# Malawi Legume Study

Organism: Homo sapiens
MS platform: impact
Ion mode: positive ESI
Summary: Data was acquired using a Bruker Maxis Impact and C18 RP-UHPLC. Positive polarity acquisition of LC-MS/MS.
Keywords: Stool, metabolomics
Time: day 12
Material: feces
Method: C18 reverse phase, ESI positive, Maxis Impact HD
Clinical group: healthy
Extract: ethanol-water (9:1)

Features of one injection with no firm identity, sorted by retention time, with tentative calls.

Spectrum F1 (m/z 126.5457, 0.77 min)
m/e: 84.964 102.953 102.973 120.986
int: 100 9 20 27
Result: Likely inorganic or metal-containing ion. Estimated probability 0.80.

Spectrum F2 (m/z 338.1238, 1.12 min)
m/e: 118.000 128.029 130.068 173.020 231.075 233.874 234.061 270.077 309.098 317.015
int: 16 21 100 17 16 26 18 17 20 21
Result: Tentative composition C16H20NO7+. This scan alone may not settle the call.

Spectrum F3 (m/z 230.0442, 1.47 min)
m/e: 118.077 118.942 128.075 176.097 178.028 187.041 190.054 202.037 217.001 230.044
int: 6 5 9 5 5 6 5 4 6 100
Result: The ion is C10H9NNaO4+. This ion alone may not settle the call.

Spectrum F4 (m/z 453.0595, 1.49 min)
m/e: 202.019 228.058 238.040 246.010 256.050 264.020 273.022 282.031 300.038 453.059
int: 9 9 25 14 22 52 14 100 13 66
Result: Tentative formulas, best first: C18H17N2O10S+ (score 0.14, explains 86%). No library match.

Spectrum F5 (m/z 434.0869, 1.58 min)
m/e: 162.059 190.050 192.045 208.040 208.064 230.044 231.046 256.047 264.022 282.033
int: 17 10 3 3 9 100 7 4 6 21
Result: Tentative formulas, best first: C15H20N3O10S+ (score 0.39, explains 85%). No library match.

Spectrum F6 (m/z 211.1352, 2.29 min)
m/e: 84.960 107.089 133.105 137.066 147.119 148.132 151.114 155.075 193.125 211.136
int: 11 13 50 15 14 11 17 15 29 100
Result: Precursor loses H2O to 193.125, C2H4O2 to 151.114, CH2O2 + H2O to 147.119. No confident formula. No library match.

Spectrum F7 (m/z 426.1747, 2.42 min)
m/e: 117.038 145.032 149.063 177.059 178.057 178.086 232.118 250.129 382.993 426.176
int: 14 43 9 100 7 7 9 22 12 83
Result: C20H28NO9+; most likely C20H27NO9 as [M+H]+. No structure assigned. Estimated probability 0.75.
Peak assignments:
- m/z 426.176 precursor
- m/z 250.129 C10H20NO6+ (loss of C10H8O3)
- m/z 232.118 C10H18NO5+ (loss of C10H10O4)
- m/z 178.086 C10H12NO2+

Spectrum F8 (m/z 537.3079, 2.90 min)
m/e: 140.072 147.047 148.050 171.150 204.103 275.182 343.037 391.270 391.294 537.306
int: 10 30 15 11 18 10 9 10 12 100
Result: No confident formula. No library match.
